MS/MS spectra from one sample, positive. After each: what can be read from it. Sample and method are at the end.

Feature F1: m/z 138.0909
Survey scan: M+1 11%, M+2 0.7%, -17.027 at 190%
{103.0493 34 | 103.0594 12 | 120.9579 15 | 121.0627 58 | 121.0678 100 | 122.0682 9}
Composition C8H12NO+; not identified further. Eluted at 0.3 min. Collision energy 20.

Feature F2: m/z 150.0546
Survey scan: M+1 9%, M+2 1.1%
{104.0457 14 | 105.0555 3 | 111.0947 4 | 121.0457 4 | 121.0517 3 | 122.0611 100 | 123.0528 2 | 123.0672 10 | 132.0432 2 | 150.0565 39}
Tentative composition C8H8NO2+. The call may need more than this one scan. Estimated probability 0.73. Eluted at 0.3 min. Collision energy 20.
Structure candidates for C8H7NO2 [M+H]+, most likely first: 5,6-Dihydroxyindole, Oc1cc2cc[nH]c2cc1O: 21%; not listed: 79%
Peak formulas, by exact mass: 122.0611 C7H8NO+; 150.0565 C8H8NO2+ precursor

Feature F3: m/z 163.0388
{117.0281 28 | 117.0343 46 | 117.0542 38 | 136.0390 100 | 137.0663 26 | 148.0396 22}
Composition C9H7O3+; not identified further. A better scan would help confirm this. Much of the strong signal is not assigned to this ion. Eluted at 0.4 min. Collision energy 20.

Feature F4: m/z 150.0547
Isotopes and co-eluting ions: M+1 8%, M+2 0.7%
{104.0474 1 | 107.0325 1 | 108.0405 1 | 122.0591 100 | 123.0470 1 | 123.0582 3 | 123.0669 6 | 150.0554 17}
Tentative composition C8H8NO2+. Estimated probability 0.81. Eluted at 0.3 min. Collision energy 20.
Peak formulas, by exact mass: 122.0591 C7H8NO+; 150.0554 C8H8NO2+ precursor

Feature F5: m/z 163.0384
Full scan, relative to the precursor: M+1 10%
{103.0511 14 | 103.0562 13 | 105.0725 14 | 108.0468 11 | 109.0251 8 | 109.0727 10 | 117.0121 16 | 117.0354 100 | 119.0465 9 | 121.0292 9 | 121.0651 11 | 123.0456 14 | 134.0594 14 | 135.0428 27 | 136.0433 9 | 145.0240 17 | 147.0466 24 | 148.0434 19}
C9H7O3+; most likely C9H6O3 as [M+H]+. No structure assigned. Eluted at 0.3 min. Collision energy 20.

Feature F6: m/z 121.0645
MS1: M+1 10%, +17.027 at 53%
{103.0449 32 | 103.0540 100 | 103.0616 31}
Tentative composition C8H9O+. Estimated probability 0.89. Eluted at 0.3 min. Collision energy 20.
Peak formulas, by exact mass: 103.0540 C8H7+

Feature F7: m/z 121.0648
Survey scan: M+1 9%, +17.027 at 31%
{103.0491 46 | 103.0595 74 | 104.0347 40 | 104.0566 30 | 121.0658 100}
Composition C8H9O+; not identified further. Another ion of the same compound would help confirm this. Much of the strong signal is not assigned to this ion. Eluted at 0.2 min. Collision energy 20.

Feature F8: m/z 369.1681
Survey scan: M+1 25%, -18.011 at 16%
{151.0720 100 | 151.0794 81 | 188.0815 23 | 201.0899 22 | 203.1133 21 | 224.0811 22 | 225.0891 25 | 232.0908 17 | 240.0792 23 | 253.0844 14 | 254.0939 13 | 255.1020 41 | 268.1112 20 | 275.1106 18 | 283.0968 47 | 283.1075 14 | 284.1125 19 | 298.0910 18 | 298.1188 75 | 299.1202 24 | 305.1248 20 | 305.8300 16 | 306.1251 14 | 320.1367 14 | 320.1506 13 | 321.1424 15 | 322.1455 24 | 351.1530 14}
Composition C22H25O5+; not identified further. Much of the strong signal is not assigned to this ion. Eluted at 0.3 min. Collision energy 20.

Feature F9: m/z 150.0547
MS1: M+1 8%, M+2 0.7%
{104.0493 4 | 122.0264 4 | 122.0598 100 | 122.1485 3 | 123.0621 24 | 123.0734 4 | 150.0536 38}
Tentative composition C8H8NO2+. Estimated probability 0.81. Eluted at 0.2 min. Collision energy 20.
Peak formulas, by exact mass: 122.0598 C7H8NO+; 150.0536 C8H8NO2+ precursor

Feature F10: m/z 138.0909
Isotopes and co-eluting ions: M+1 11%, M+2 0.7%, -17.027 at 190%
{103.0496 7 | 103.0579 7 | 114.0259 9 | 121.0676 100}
Tentative composition C8H12NO+. Eluted at 0.3 min. Collision energy 20.

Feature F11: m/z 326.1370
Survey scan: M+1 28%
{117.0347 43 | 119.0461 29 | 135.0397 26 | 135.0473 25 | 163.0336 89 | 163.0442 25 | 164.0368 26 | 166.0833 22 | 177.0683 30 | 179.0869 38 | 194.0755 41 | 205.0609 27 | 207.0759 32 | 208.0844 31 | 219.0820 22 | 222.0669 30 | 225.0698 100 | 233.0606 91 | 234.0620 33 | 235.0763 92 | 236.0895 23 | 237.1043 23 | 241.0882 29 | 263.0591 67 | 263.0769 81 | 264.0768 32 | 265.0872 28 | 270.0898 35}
C19H20NO4+; most likely C19H19NO4 as [M+H]+. No structure assigned. Eluted at 0.4 min. Collision energy 20.

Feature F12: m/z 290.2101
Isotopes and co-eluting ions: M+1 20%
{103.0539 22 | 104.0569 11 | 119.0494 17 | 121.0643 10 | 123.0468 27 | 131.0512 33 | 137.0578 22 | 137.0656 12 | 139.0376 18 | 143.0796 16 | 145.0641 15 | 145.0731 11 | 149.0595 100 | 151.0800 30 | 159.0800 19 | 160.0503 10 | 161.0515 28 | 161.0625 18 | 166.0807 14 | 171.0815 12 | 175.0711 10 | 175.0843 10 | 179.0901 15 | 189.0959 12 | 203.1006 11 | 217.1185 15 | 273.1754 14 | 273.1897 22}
Tentative composition C18H28NO2+. Much of the strong signal is not assigned to this ion. Eluted at 0.3 min. Collision energy 20.

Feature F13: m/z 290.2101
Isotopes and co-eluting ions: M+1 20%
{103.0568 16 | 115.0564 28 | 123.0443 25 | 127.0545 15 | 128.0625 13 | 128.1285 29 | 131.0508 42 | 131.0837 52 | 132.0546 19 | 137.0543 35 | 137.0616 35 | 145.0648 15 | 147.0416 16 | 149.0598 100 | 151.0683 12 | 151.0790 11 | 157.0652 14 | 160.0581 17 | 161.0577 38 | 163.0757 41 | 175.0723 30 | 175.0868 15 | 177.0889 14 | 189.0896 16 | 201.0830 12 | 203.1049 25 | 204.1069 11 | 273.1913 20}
Tentative composition C18H28NO2+. Much of the strong signal is not assigned to this ion. Eluted at 0.4 min. Collision energy 20.

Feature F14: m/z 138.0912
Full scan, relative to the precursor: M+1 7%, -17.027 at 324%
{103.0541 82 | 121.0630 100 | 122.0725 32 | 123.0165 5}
Composition C8H12NO+; not identified further. Estimated probability 1.00. Eluted at 0.2 min. Collision energy 20.
Peak formulas, by exact mass: 103.0541 C8H7+

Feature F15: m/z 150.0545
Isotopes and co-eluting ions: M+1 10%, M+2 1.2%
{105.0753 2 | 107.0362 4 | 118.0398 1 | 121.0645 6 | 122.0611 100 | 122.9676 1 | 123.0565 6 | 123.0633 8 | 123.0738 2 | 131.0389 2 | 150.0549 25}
Tentative composition C8H8NO2+. Estimated probability 0.81. Eluted at 0.3 min. Collision energy 20.
Peak formulas, by exact mass: 122.0611 C7H8NO+; 150.0549 C8H8NO2+ precursor

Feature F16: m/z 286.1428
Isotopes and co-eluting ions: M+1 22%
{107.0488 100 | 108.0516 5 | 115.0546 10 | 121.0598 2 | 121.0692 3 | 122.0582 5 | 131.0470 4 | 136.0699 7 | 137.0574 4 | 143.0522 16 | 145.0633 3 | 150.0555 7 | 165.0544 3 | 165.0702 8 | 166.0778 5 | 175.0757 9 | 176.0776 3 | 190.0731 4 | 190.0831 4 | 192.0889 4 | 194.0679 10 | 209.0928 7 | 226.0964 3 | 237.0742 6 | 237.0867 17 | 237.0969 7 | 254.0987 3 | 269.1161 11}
Composition C17H20NO3+; not identified further. Class: Isoquinolines and derivatives. A better scan would help confirm this. Estimated probability 0.97. Eluted at 0.2 min. Collision energy 20.
Peak formulas, by exact mass: 107.0488 C7H7O+; 115.0546 C9H7+; 150.0555 C8H8NO2+; 165.0702 C13H9+; 175.0757 C11H11O2+; 269.1161 C17H17O3+

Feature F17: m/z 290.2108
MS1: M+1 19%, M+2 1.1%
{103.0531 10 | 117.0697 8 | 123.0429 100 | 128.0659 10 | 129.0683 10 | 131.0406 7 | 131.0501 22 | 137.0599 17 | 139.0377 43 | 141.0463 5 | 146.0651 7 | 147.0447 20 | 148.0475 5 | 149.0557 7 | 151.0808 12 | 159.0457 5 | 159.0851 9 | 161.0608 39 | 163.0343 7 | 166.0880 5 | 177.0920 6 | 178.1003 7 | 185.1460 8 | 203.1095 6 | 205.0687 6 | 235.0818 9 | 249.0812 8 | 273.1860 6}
Tentative composition C18H28NO2+. Estimated probability 0.85. Eluted at 0.3 min. Collision energy 20.
Peak formulas, by exact mass: 103.0531 C8H7+; 117.0697 C9H9+; 123.0429 C7H7O2+; 129.0683 C10H9+; 131.0501 C9H7O+; 137.0599 C8H9O2+; 147.0447 C9H7O2+; 159.0457 C10H7O2+; 161.0608 C10H9O2+; 166.0880 C9H12NO2+; 177.0920 C11H13O2+; 273.1860 C18H25O2+

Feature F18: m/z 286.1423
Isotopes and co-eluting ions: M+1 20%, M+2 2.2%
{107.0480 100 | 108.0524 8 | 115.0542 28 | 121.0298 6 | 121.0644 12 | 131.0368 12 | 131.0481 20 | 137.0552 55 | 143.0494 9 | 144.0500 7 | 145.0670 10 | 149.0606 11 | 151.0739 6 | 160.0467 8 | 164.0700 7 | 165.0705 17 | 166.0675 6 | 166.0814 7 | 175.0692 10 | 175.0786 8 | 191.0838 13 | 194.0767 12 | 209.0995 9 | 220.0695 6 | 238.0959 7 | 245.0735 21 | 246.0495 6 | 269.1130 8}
Likely Coclaurine, COc1cc2c(cc1O)C(Cc1ccc(O)cc1)NCC2 or a close isomer (C17H19NO3, [M+H]+). Estimated probability 0.78. Eluted at 0.3 min. Collision energy 20.
Structure candidates for C17H19NO3 [M+H]+, most likely first: Coclaurine, COc1cc2c(cc1O)C(Cc1ccc(O)cc1)NCC2: 35%; COc1cc2c(cc1O)CCNC2Cc1ccc(O)cc1: 31%; COc1c(O)ccc2c1C(Cc1ccc(O)cc1)NCC2: 3%; not listed: 31%
Peak formulas, by exact mass: 107.0480 C7H7O+; 115.0542 C9H7+; 121.0298 C7H5O2+; 121.0644 C8H9O+; 131.0481 C9H7O+; 143.0494 C10H7O+; 149.0606 C9H9O2+; 151.0739 C9H11O2+; 164.0700 C9H10NO2+; 165.0705 C13H9+; 191.0838 C15H11+

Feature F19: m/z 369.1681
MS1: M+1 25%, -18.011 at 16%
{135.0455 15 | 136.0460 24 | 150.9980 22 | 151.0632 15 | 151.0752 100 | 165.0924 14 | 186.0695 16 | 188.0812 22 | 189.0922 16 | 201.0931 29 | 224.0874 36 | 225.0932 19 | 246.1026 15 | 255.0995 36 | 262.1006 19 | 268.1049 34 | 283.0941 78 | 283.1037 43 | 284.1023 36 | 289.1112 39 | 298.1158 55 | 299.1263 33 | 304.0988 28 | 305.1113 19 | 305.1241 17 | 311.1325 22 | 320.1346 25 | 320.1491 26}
Composition C22H25O5+; not identified further. Much of the strong signal is not assigned to this ion. Eluted at 0.4 min. Collision energy 20.

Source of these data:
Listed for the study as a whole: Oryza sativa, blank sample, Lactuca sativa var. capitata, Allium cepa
Instrument: Waters Xevo G2 Q-Tof
This injection: tissue: fruit; organism: Lindera praecox
Project: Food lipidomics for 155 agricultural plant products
